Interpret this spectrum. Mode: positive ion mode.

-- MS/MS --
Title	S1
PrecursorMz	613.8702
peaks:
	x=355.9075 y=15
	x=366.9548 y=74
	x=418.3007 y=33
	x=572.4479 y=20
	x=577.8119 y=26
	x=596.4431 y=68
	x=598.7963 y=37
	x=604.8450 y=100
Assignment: Reads as inorganic or metal-containing ion. Estimated probability 0.65. The spectrum may be mixed. It comes off at 44.9 min. CE 35.

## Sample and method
Mass spectrometer: LTQ-FT (Thermo Fisher Scientific)
This injection: blank injection
Project: LC-MS analysis of parsley
